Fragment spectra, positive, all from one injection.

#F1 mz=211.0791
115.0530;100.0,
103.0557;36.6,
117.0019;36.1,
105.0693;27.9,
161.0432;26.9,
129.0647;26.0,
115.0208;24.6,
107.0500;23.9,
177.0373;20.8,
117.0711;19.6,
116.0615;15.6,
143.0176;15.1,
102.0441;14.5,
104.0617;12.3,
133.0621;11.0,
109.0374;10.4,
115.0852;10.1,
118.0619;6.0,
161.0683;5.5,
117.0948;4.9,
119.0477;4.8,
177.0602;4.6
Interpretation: Ion formula probably C11H15O2S+. A better scan would help confirm this. (p = 0.70). Retention time: 182 s.
Chance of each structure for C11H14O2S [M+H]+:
- Lopac-T-9567, C=CC(C)=CC1(C)SC(=O)C(C)=C1O 21%
- not listed 79%
Annotated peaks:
- 105.0693: C8H9+ loss of C3H6O2S
- 107.0500: C7H7O+ loss of C4H8OS
- 115.0208: C5H7OS+ loss of C6H8O
- 115.0530: C9H7+ loss of C2H8O2S
- 116.0615: C9H8+•
- 119.0477: C8H7O+ loss of C3H8OS
- 177.0373: C10H9OS+ loss of CH6O

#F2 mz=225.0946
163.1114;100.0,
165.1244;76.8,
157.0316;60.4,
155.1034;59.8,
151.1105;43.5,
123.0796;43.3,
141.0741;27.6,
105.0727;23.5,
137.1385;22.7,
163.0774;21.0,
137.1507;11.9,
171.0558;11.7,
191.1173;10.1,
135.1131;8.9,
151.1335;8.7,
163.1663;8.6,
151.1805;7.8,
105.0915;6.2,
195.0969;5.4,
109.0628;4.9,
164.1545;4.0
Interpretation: Mass differences fit C5H8 to 157.0316. Formula: undetermined. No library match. Retention time: 199 s.

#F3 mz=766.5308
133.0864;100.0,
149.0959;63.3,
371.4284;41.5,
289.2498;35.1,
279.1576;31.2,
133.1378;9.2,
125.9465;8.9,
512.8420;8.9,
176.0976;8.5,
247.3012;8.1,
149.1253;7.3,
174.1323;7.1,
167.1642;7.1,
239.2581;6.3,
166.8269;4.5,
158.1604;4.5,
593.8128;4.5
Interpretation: Ion formula probably C39H76NO13+. (p = 0.60). Retention time: 277 s.
Chance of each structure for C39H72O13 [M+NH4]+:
- CCCCCCCCCc1ccc(OCCOCCOCCOCCOCCOCCOCCOCCOCCOCCOCCOCCO)cc1 11%
- CCCCCC(C)(CC)c1ccc(OCCOCCOCCOCCOCCOCCOCCOCCOCCOCCOCCOCCO)cc1 3%
- not listed 86%
Annotated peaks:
- 133.0864: C6H13O3+
- 149.0959: C10H13O+
- 279.1576: C16H23O4+

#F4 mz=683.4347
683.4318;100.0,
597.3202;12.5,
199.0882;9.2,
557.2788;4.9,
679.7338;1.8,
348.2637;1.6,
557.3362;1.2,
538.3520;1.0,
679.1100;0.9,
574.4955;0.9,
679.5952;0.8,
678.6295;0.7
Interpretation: Ion formula probably C35H64NaO11+. This ion alone may not settle the call. Retention time: 279 s.

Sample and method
Species: Salinispora oceanensis
Mass spectrometer: 6520 Quadrupole Time-of-Flight LC/MS
Time: day 12
Setting: isolation site: Fiji
Medium: A1 medium
Strain: CNT_403
Extract: ethyl acetate
Title: Salinispora chemotyping project
